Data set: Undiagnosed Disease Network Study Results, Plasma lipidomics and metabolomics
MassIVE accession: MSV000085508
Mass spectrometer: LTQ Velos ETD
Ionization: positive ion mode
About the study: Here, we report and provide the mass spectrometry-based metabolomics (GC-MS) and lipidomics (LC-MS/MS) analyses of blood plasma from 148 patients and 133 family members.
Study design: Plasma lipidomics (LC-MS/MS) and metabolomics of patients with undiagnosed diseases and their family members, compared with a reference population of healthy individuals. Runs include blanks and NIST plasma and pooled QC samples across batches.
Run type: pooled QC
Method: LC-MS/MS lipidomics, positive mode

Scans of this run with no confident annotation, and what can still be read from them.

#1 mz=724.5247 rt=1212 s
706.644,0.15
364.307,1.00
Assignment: Best ion formula, uncertain: C41H75NO7P+. A better scan would help confirm this.

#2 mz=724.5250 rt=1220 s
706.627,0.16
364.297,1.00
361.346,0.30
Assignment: Best ion formula, uncertain: C41H75NO7P+.
Peaks:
364.297 C19H43NO3P+
361.346 C25H45O+

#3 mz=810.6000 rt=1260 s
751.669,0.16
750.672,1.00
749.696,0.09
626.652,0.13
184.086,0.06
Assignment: Best ion formula, uncertain: C46H85NO8P+. Much of the strong signal is not assigned to this ion.

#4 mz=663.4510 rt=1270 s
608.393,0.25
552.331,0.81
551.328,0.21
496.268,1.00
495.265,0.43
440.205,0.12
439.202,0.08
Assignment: Likely Tris(2,4-di-tert-butylphenyl)phosphate, CC(C)(C)c1ccc(OP(=O)(Oc2ccc(C(C)(C)C)cc2C(C)(C)C)Oc2ccc(C(C)(C)C)cc2C(C)(C)C)c(C(C)(C)C)c1 (C42H63O4P, [M+H]+). Much of the strong signal is not assigned to this ion.

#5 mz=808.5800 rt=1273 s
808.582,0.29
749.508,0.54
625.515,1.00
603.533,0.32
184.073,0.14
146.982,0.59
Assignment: Best ion formula, uncertain: C44H84NNaO8P+. Likely class: Glycerophospholipids.
Peaks:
808.582 precursor
749.508 C41H75NaO8P+ loss of C3H9N
603.533 C39H71O4+
146.982 C2H5NaO4P+

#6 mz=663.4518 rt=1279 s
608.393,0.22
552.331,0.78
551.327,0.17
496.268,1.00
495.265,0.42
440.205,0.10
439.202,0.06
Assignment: Likely Tris(2,4-di-tert-butylphenyl)phosphate, CC(C)(C)c1ccc(OP(=O)(Oc2ccc(C(C)(C)C)cc2C(C)(C)C)Oc2ccc(C(C)(C)C)cc2C(C)(C)C)c(C(C)(C)C)c1 (C42H63O4P, [M+H]+). Much of the strong signal is not assigned to this ion.

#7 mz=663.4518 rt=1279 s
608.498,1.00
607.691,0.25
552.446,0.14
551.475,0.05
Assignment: Composition C42H64O4P+; not identified further. A better scan would help confirm this. Much of the strong signal is not assigned to this ion.

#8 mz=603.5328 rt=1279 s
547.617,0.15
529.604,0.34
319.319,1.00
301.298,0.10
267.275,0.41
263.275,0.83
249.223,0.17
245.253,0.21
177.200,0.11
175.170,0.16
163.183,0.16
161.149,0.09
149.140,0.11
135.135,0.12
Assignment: Composition C39H71O4+; not identified further. A better scan would help confirm this.

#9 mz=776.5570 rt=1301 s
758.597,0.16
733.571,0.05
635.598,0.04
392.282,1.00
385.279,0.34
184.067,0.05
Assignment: Best ion formula, uncertain: C45H79NO7P+.

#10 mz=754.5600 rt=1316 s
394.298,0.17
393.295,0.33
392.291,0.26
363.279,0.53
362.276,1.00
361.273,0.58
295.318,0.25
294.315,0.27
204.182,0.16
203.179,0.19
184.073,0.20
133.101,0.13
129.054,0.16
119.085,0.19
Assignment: Small ions: 133.101 C10H13+, 129.054 C6H9O3+, 119.085 C9H11+.

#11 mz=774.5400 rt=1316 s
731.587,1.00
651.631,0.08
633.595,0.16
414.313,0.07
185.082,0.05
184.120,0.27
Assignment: Best ion formula, uncertain: C45H77NO7P+. A better scan would help confirm this. Much of the strong signal is not assigned to this ion.

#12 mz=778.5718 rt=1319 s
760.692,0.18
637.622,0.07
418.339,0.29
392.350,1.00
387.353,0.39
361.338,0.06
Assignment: Best ion formula, uncertain: C45H81NO7P+. Likely class: Glycerophospholipids. A better scan would help confirm this.
Peaks:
392.350 C25H46NO2+

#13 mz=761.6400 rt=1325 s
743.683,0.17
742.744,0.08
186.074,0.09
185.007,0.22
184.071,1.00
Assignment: Best ion formula, uncertain: C43H88N2O6P+. The selected precursor is its M+2 isotope peak.

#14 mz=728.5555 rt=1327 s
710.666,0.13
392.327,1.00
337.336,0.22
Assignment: Composition C41H79NO7P+; not identified further. Likely class: Glycerophospholipids. A better scan would help confirm this.
Peaks:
392.327 C21H47NO3P+

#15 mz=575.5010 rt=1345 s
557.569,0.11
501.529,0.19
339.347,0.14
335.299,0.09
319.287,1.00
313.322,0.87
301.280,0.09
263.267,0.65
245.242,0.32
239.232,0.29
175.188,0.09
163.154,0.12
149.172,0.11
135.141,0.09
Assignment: Composition C37H67O4+; not identified further. A better scan would help confirm this.

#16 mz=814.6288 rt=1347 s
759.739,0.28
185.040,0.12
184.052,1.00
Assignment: Likely the lipid PC 38:2 (C46H88NO8P, [M+H]+).

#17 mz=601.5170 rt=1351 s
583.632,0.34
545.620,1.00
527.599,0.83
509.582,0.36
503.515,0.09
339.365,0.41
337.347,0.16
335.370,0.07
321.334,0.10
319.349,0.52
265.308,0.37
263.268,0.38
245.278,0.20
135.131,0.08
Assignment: Best ion formula, uncertain: C39H69O4+. A better scan would help confirm this. Much of the strong signal is not assigned to this ion.

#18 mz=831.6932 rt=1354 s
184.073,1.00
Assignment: Best ion formula, uncertain: C47H96N2O7P+.
Peaks:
184.073 C5H15NO4P+

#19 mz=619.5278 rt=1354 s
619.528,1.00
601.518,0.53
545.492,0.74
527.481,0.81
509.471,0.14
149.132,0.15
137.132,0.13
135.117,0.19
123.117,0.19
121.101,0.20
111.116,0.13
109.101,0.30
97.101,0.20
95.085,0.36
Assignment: C39H71O5+; most likely C39H70O5 as [M+H]+. No structure assigned.
Peaks:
619.528 precursor
601.518 C39H69O4+ loss of H2O
545.492 C36H65O3+ loss of C3H6O2
527.481 C36H63O2+ loss of C3H8O3
509.471 C36H61O+ loss of C3H10O4
149.132 C11H17+
137.132 C10H17+
135.117 C10H15+
123.117 C9H15+
121.101 C9H13+
111.116 C8H15+
109.101 C8H13+
97.101 C7H13+
95.085 C7H11+

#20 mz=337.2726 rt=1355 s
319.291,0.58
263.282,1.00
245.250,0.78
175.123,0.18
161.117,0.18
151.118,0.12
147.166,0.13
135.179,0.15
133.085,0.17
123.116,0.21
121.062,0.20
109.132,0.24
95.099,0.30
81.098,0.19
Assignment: Best ion formula, uncertain: C21H37O3+. Much of the strong signal is not assigned to this ion.

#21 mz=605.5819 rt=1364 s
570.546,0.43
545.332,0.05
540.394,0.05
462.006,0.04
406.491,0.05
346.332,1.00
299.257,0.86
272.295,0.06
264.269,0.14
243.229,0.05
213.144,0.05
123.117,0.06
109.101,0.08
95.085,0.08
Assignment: Likely inorganic or metal-containing ion. A better scan would help confirm this.

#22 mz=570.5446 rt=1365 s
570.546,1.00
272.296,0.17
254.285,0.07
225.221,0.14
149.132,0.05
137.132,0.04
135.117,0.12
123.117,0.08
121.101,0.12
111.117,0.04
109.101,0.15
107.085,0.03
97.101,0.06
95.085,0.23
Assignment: Small ions: 149.132 C11H17+, 137.132 C10H17+, 135.117 C10H15+, 123.117 C9H15+, 121.101 C9H13+, 111.117 C8H15+, 109.101 C8H13+, 107.085 C8H11+, 97.101 C7H13+, 95.085 C7H11+.

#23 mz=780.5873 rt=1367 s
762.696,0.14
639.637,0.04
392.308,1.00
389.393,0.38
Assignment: Best ion formula, uncertain: C45H83NO7P+.

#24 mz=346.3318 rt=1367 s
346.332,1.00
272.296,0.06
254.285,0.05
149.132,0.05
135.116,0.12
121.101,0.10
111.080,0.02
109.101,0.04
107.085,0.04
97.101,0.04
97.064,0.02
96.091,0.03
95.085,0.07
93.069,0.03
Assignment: Small ions: 135.116 C10H15+, 121.101 C9H13+, 111.080 C7H11O+, 109.101 C8H13+, 107.085 C8H11+, 97.101 C7H13+, 97.064 C6H9O+, 95.085 C7H11+, 93.069 C7H9+.

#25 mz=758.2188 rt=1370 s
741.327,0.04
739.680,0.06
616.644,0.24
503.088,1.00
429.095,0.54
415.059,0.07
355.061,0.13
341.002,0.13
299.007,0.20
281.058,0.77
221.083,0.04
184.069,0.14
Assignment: Likely siloxane background ion. A better scan would help confirm this.

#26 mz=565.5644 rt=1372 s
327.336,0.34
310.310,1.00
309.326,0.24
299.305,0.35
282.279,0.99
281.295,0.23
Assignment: Likely N-[2-(hexadecanoylamino)ethyl]octadecanamide, CCCCCCCCCCCCCCCCCC(=O)NCCNC(=O)CCCCCCCCCCCCCCC or a close isomer (C36H72N2O2, [M+H]+). Likely class: Fatty Acyls.
Structure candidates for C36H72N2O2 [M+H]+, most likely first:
0.73 N-[2-(hexadecanoylamino)ethyl]octadecanamide, CCCCCCCCCCCCCCCCCC(=O)NCCNC(=O)CCCCCCCCCCCCCCC
0.27 something else
Peaks:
327.336 C20H43N2O+
310.310 C20H40NO+
309.326 C20H41N2+
299.305 C18H39N2O+
282.279 C18H36NO+
281.295 C18H37N2+

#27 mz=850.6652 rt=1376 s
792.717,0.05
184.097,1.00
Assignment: Likely the lipid PC 42:3 (C50H94NO8P, [M+H-H2O]+).
Peaks:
184.097 C9H14NO3+

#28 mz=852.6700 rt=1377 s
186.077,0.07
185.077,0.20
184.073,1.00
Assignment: Likely the lipid PC O-42:5 (C50H92NO7P, [M+H]+). The selected precursor is its M+2 isotope peak.

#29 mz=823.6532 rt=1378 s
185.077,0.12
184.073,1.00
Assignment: Best ion formula, uncertain: C46H91N2NaO6P+. The selected precursor is its M+2 isotope peak.
